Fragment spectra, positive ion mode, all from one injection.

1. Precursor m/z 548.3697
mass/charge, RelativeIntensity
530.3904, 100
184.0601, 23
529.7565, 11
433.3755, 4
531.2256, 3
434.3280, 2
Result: Best ion formula, uncertain: C28H55NO7P+. Some main peaks are unassigned, so the spectrum may be mixed. tR 8.0 min.

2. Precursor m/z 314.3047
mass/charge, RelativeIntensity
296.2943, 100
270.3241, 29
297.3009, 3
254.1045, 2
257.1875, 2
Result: Likely formula C19H39NO2 ([M+H]+, ion C19H40NO2+). Estimated probability 0.70. tR 10.2 min.
Peak formulas, by exact mass: 296.2943 C19H38NO+ (loss of H2O)

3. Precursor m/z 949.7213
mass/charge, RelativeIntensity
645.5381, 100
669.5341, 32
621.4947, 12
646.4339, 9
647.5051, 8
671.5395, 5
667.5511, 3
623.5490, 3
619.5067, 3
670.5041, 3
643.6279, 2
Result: Best ion formula, uncertain: C61H98NaO6+. tR 26.4 min.
Peak formulas, by exact mass: 647.5051 C43H67O4+

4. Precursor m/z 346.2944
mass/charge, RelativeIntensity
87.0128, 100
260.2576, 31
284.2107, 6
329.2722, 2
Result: Best ion formula, uncertain: C19H40NO4+. Some main peaks are unassigned, so the spectrum may be mixed. tR 6.1 min.

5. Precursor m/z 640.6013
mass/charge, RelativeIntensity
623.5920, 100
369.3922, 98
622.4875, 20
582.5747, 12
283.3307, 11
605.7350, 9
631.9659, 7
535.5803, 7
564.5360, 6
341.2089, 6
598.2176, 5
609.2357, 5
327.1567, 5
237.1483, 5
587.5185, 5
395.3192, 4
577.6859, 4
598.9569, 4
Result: Best ion formula, uncertain: C43H78NO2+. This scan alone may not settle the call. Some main peaks are unassigned, so the spectrum may be mixed. tR 28.3 min.

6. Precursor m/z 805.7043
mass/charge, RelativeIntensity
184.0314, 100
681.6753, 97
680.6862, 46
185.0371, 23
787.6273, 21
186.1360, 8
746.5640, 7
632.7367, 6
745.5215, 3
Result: Best ion formula, uncertain: C46H96N2O6P+. The selected precursor is its M+2 isotope peak. tR 24.0 min.

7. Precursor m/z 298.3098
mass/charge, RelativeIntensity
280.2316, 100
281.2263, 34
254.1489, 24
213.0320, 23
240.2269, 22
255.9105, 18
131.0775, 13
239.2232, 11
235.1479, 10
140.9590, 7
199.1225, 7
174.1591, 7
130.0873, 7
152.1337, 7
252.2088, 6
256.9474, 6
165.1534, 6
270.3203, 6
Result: Best ion formula, uncertain: C19H40NO+. tR 13.1 min.

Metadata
Organism: Homo sapiens
Preparation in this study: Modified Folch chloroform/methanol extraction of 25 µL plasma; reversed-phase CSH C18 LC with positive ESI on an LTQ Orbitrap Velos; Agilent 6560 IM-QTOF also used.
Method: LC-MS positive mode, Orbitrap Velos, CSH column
Material: plasma
Extract: modified Folch chloroform/methanol
Project: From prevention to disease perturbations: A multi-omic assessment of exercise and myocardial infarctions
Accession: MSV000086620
